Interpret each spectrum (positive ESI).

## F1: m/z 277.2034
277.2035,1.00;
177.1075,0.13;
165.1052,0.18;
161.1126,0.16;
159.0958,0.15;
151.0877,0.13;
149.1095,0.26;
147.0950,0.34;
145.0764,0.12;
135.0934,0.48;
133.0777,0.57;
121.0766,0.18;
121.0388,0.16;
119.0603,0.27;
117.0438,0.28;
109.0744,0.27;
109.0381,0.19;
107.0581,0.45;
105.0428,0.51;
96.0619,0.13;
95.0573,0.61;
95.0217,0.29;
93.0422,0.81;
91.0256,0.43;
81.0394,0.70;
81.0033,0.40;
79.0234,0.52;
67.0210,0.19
Fragments with one fitting formula: 145.0764 C9H9N2+, 119.0603 C7H7N2+. Elutes at 5.3 min.

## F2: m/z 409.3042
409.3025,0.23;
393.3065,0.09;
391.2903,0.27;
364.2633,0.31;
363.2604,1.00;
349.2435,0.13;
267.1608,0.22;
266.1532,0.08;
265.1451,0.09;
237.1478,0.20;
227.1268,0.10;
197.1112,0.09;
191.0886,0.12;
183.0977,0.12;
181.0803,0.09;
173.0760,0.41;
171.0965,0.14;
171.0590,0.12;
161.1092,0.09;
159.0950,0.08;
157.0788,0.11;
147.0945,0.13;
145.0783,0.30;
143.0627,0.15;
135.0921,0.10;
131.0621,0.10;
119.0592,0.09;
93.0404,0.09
Losses from the precursor: C2H6O to 363.2604. Fragments with one fitting formula: 135.0921 C8H11N2+. Elutes at 5.8 min.

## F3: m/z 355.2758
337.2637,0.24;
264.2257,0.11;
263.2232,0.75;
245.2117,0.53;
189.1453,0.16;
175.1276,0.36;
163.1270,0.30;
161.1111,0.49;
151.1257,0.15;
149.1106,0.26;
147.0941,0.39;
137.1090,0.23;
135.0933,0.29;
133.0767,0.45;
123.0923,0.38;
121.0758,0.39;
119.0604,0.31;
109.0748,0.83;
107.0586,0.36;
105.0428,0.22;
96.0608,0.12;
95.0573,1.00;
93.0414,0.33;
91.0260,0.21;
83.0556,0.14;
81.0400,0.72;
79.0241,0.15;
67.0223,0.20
Losses from the precursor: H2O to 337.2637. Fragments with one fitting formula: 123.0923 C7H11N2+, 121.0758 C7H9N2+, 119.0604 C7H7N2+. Elutes at 5.8 min.

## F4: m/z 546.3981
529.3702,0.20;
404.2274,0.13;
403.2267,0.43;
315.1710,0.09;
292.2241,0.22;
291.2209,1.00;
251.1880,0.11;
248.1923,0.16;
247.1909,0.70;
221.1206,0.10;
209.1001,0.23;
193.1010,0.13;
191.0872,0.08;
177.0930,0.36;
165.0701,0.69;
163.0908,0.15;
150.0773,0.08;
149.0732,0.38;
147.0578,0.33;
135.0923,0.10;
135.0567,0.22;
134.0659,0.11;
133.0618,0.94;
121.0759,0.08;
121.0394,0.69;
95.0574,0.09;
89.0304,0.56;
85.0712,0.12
Losses from the precursor: NH3 to 529.3702. Fragments with one fitting formula: 121.0759 C7H9N2+. Elutes at 5.5 min.

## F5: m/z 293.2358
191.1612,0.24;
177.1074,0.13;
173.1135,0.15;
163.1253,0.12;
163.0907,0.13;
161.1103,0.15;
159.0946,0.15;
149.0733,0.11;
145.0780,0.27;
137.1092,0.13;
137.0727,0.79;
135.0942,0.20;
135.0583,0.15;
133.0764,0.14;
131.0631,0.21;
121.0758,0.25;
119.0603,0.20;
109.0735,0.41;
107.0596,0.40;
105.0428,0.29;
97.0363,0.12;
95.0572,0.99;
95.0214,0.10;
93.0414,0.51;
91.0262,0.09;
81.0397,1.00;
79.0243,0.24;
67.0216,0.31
Fragments with one fitting formula: 133.0764 C8H9N2+. Elutes at 5.6 min.

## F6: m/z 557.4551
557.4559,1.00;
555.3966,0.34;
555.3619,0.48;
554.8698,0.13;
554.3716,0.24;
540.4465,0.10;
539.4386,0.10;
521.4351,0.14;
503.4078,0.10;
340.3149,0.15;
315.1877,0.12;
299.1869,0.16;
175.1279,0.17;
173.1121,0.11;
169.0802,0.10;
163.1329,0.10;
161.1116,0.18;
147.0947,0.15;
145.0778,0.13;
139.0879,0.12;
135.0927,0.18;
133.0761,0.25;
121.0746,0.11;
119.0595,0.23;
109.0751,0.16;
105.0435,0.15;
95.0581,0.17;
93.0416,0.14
Fragments with one fitting formula: 163.1329 C8H19O3+, 133.0761 C8H9N2+, 119.0595 C7H7N2+. Elutes at 5.9 min.

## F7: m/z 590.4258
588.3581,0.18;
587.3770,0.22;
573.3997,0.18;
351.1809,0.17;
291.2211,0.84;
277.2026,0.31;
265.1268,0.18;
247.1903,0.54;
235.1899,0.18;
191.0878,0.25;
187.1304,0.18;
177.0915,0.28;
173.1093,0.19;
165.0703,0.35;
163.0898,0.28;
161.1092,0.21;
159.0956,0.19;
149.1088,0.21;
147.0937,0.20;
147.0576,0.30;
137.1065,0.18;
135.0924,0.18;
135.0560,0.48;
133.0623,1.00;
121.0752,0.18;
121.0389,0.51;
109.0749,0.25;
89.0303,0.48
Losses from the precursor: NH3 to 573.3997. Fragments with one fitting formula: 137.1065 C8H13N2+, 121.0752 C7H9N2+. Elutes at 5.5 min.

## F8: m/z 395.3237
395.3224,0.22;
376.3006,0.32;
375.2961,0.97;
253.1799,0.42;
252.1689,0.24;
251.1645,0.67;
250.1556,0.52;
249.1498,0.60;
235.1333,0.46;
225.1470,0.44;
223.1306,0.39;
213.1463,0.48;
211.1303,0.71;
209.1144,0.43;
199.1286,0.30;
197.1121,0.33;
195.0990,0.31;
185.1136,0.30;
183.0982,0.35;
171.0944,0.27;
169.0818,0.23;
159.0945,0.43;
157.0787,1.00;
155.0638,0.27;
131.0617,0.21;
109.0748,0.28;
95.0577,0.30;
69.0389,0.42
No annotation. Elutes at 6.5 min.

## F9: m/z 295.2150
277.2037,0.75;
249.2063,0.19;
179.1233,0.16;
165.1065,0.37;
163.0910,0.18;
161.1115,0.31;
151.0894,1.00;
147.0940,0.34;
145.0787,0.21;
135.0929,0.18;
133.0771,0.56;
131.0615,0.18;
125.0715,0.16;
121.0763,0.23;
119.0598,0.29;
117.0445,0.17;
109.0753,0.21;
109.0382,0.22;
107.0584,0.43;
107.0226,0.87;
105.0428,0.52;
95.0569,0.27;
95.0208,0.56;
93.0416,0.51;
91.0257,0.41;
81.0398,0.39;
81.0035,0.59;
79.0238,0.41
Losses from the precursor: H2O to 277.2037. Fragments with one fitting formula: 125.0715 C6H9N2O+, 121.0763 C7H9N2+, 119.0598 C7H7N2+, 117.0445 C7H5N2+, 109.0753 C6H9N2+. Elutes at 5.2 min.

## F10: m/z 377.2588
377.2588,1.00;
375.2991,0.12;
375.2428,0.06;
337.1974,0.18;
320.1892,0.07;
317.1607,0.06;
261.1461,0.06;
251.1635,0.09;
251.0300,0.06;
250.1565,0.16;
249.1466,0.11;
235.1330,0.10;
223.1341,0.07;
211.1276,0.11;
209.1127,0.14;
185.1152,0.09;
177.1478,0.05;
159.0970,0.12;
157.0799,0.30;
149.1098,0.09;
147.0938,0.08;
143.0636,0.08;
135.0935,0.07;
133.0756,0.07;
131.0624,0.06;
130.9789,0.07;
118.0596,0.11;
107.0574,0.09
Fragments with one fitting formula: 133.0756 C8H9N2+. Elutes at 5.8 min.

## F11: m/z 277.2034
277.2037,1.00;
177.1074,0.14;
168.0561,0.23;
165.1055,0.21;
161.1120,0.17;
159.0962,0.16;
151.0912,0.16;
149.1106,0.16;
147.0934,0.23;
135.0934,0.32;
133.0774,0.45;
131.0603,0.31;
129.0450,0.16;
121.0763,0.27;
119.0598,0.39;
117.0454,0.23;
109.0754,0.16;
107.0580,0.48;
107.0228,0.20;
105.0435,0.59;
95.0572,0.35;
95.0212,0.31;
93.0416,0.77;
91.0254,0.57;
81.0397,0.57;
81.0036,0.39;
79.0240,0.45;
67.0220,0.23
Fragments with one fitting formula: 131.0603 C8H7N2+, 121.0763 C7H9N2+, 119.0598 C7H7N2+, 109.0754 C6H9N2+. Elutes at 5.2 min.

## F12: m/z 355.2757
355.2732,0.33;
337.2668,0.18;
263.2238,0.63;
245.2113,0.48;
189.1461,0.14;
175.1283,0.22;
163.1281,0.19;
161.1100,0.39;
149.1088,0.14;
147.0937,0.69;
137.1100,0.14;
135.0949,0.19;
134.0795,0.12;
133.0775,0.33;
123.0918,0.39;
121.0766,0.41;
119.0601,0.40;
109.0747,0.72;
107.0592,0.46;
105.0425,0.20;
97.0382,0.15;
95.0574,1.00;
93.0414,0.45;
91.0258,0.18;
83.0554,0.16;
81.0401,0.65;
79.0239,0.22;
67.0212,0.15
Fragments with one fitting formula: 123.0918 C7H11N2+, 119.0601 C7H7N2+. Elutes at 5.8 min.

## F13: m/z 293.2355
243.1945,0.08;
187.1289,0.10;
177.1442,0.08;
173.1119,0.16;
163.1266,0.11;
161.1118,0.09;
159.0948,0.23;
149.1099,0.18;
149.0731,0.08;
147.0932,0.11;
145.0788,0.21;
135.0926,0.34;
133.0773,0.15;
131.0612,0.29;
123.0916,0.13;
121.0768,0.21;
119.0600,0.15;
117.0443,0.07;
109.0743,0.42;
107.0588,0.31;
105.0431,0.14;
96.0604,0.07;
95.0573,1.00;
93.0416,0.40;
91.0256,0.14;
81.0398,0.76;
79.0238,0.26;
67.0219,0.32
No annotation. Elutes at 5.6 min.

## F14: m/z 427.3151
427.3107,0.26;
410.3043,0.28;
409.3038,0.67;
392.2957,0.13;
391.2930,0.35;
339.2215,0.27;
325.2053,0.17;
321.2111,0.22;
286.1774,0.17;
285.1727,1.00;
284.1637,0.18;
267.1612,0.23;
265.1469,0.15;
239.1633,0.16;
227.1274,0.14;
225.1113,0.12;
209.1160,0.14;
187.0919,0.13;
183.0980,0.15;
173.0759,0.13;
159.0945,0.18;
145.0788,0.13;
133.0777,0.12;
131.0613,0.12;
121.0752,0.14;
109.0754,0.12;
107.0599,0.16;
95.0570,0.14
Losses from the precursor: H2O to 409.3038, 2 H2O to 391.2930. Fragments with one fitting formula: 121.0752 C7H9N2+, 109.0754 C6H9N2+, 107.0599 C6H7N2+. Elutes at 5.9 min.

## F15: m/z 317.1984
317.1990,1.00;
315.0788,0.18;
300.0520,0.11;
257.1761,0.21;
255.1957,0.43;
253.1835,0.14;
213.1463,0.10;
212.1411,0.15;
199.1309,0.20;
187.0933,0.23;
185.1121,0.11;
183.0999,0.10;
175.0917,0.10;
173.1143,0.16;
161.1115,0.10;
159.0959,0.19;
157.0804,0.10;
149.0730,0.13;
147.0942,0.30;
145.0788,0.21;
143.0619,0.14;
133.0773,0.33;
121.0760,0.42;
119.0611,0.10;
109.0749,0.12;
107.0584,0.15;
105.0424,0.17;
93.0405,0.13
Losses from the precursor: C2H4O2 to 257.1761. Fragments with one fitting formula: 121.0760 C7H9N2+. Elutes at 5.3 min.

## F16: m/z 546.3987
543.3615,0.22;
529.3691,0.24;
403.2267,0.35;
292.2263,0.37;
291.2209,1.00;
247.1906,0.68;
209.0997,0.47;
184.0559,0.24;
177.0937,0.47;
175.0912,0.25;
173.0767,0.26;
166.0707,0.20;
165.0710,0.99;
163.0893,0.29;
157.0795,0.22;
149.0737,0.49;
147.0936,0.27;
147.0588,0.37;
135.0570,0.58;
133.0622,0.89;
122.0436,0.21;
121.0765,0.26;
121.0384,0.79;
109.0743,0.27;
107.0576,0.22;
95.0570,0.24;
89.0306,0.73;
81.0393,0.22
Losses from the precursor: NH3 to 529.3691. Fragments with one fitting formula: 121.0765 C7H9N2+. Elutes at 5.5 min.

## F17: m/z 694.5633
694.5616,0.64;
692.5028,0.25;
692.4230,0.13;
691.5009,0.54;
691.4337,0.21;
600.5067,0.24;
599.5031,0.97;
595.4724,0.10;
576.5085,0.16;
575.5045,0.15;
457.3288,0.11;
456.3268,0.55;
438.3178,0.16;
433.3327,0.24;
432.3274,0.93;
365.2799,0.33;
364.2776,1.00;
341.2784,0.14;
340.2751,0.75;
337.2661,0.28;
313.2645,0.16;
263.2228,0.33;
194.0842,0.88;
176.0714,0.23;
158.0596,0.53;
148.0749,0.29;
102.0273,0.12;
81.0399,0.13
Unassigned. Elutes at 6.2 min.

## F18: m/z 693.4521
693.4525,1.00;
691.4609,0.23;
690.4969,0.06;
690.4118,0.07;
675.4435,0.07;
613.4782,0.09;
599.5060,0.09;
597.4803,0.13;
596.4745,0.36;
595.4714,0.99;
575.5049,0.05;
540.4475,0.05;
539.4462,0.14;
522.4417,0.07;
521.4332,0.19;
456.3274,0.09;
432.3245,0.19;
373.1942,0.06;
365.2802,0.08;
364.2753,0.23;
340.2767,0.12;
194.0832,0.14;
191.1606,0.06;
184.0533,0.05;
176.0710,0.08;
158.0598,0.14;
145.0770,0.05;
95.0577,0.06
Likely formula C39H65O8P ([M+H]+, ion C39H66O8P+). A better scan would help confirm this. (p = 0.71). Elutes at 6.0 min.
Annotated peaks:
340.2767: C24H36O+•
432.3245: C27H44O4+•
595.4714: C39H63O4+
693.4525: C39H66O8P+ precursor

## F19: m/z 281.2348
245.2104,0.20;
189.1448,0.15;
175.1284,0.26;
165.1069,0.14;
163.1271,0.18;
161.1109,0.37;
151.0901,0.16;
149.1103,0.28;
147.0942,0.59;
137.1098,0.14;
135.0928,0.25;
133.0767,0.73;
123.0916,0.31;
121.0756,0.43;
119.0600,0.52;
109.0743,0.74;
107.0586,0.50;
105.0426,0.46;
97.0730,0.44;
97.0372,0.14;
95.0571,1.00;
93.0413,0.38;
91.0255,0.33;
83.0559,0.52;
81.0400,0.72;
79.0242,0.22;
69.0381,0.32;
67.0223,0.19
Fragments with one fitting formula: 123.0916 C7H11N2+, 121.0756 C7H9N2+. Elutes at 6.0 min.

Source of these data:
Species: Cortinarius flexipes
MS platform: impact HD
Run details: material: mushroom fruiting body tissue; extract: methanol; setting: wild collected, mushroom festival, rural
Project: Mount Pisgah Mushrooms 2019 Samples
Keywords: Mushrooms, Mount Pisgah
